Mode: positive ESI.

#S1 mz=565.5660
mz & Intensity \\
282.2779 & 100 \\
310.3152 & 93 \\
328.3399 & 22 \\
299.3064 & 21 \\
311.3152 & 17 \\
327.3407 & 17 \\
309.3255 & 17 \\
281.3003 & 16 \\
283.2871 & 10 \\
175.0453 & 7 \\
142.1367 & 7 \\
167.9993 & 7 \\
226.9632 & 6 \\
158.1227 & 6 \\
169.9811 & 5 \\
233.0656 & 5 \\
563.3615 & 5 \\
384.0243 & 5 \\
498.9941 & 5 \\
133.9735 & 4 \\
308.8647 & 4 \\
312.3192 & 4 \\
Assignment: Best ion formula, uncertain: C36H73N2O2+. Eluted at 686 s.

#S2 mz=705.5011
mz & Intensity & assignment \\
453.2213 & 100 & C27H34O4P+ \\
579.3608 & 75 & C36H52O4P+ \\
705.5059 & 69 & C45H70O4P+ precursor \\
327.0795 & 45 &  \\
580.3632 & 15 &  \\
454.2183 & 11 &  \\
580.4079 & 11 &  \\
328.0790 & 9 &  \\
581.3691 & 9 &  \\
218.2018 & 7 &  \\
691.4526 & 7 &  \\
485.3744 & 7 &  \\
112.1271 & 7 &  \\
703.6501 & 6 &  \\
453.1820 & 6 &  \\
702.7065 & 6 &  \\
251.0488 & 6 &  \\
187.0208 & 6 &  \\
606.3358 & 5 &  \\
472.3722 & 5 &  \\
417.2240 & 5 &  \\
137.0723 & 5 &  \\
Assignment: Best ion formula, uncertain: C45H70O4P+. Estimated probability 0.64. Eluted at 718 s.
Possible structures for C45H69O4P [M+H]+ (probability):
- tris(4-nonylphenyl) phosphate, CCCCCCCCCc1ccc(OP(=O)(Oc2ccc(CCCCCCCCC)cc2)Oc2ccc(CCCCCCCCC)cc2)cc1: 0.07
- tris(2-nonylphenyl) phosphate, CCCCCCCCCc1ccccc1OP(=O)(Oc1ccccc1CCCCCCCCC)Oc1ccccc1CCCCCCCCC: 0.04
- none of these: 0.89

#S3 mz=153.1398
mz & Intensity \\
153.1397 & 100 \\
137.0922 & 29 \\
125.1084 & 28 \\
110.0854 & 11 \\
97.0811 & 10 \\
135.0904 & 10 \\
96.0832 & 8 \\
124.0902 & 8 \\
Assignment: Best ion formula, uncertain: C9H17N2+. A better scan would help confirm this. Eluted at 737 s.

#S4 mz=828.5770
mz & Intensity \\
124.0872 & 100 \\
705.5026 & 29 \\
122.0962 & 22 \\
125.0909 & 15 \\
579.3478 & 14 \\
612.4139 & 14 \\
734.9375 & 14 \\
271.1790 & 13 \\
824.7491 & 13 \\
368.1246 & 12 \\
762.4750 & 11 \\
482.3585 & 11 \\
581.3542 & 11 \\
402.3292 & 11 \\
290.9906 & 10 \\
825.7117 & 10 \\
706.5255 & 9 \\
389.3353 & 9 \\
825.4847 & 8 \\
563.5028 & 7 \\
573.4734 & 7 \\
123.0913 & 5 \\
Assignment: Low-mass fragments fit 123.0913 C7H11N2+, 122.0962 C8H12N+. Formula: undetermined. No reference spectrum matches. Eluted at 719 s.

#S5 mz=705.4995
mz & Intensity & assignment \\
579.3582 & 100 & C36H52O4P+ \\
705.4982 & 94 & C45H70O4P+ precursor \\
453.2220 & 70 & C27H34O4P+ \\
327.0776 & 60 &  \\
580.3611 & 42 &  \\
454.2161 & 41 &  \\
581.3732 & 16 & C36H54O4P+ \\
215.0511 & 12 &  \\
142.9955 & 10 &  \\
580.3134 & 10 &  \\
703.5516 & 9 &  \\
241.1079 & 8 &  \\
149.1369 & 8 &  \\
329.0826 & 8 &  \\
455.2266 & 8 &  \\
605.5012 & 8 &  \\
199.0287 & 8 &  \\
681.9485 & 8 &  \\
608.4074 & 7 &  \\
640.9841 & 7 &  \\
251.0476 & 7 &  \\
702.5443 & 7 &  \\
Assignment: Best ion formula, uncertain: C45H70O4P+. Estimated probability 0.64. Eluted at 717 s.
Possible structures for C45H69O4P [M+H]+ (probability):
- tris(4-nonylphenyl) phosphate, CCCCCCCCCc1ccc(OP(=O)(Oc2ccc(CCCCCCCCC)cc2)Oc2ccc(CCCCCCCCC)cc2)cc1: 0.07
- tris(2-nonylphenyl) phosphate, CCCCCCCCCc1ccccc1OP(=O)(Oc1ccccc1CCCCCCCCC)Oc1ccccc1CCCCCCCCC: 0.04
- none of these: 0.89

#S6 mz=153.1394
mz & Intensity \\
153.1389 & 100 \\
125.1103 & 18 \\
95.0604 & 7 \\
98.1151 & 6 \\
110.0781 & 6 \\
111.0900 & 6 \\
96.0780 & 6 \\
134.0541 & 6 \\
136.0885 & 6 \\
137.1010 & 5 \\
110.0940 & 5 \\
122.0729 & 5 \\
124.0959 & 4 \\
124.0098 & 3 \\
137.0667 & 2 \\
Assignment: The ion is C9H17N2+. A better scan would help confirm this. Eluted at 735 s.

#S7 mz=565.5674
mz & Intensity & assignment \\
310.3125 & 100 & C20H40NO+ \\
282.2814 & 98 & C18H36NO+ \\
311.3128 & 31 &  \\
283.2837 & 24 &  \\
309.3267 & 20 & C20H41N2+ \\
299.3087 & 20 &  \\
281.2978 & 15 &  \\
328.3394 & 11 &  \\
312.3264 & 7 & C20H42NO+ \\
327.3389 & 6 & C20H43N2O+ \\
167.9966 & 4 &  \\
300.3075 & 3 &  \\
329.3230 & 3 &  \\
284.2905 & 3 &  \\
443.7906 & 3 &  \\
214.1043 & 2 &  \\
261.0311 & 2 &  \\
563.3669 & 2 &  \\
168.9905 & 2 &  \\
281.3311 & 2 &  \\
285.2840 & 2 &  \\
481.3466 & 2 &  \\
Assignment: [M+H]+ of C36H72N2O2; probably N-[2-(hexadecanoylamino)ethyl]octadecanamide, CCCCCCCCCCCCCCCCCC(=O)NCCNC(=O)CCCCCCCCCCCCCCC or a near isomer. Likely class: Fatty Acyls. A better scan would help confirm this. Estimated probability 0.74. Eluted at 688 s.
Possible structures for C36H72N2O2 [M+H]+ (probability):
- N-[2-(hexadecanoylamino)ethyl]octadecanamide, CCCCCCCCCCCCCCCCCC(=O)NCCNC(=O)CCCCCCCCCCCCCCC: 0.74
- none of these: 0.26

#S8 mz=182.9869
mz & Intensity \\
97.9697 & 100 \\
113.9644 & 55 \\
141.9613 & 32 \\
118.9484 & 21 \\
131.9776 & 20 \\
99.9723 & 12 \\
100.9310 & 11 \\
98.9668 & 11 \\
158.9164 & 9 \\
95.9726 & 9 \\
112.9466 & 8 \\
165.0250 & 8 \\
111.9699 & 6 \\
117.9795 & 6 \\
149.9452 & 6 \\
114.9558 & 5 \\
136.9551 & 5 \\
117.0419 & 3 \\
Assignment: Reads as inorganic or metal-containing ion. Estimated probability 0.80. Eluted at 771 s.

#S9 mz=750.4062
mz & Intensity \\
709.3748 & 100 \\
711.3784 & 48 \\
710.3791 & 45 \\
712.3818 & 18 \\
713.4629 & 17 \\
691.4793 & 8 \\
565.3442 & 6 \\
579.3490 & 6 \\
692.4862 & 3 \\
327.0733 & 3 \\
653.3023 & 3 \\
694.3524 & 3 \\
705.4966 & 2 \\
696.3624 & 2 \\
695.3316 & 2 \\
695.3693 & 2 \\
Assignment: Ranked ion formulas (unconfirmed): C39H60NO13+ (score 0.18, explains 65%). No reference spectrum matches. Eluted at 697 s.

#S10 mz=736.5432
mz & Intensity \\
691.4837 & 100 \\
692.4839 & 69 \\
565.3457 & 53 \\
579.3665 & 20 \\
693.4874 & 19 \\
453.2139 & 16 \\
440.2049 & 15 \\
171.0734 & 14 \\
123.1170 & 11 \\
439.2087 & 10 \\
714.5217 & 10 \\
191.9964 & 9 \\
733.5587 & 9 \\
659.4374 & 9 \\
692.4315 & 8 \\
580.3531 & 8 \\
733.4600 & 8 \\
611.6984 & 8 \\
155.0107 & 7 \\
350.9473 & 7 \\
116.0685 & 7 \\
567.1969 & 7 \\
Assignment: Losses from the precursor: C2H7N to 691.4837. Low-mass fragments fit 123.1170 C9H15+. Ranked ion formulas (unconfirmed): C39H79NO9P+ (score 0.18, explains 67%). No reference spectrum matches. Eluted at 696 s.

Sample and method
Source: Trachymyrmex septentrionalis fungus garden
Mass spectrometer: maXis
Study design: Fungus garden extracts from Trachymyrmex septentrionalis ant colonies were profiled by LC-MS/MS to test an ion identity networking workflow. The design is observational across colonies, with methanol blanks and a standard mix.
Method: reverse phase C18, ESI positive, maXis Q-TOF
Latitude and longitude as deposited: 34.68 N, 78.60 W
Extract: dichloromethane-methanol 2:1
Material: fungus garden
Data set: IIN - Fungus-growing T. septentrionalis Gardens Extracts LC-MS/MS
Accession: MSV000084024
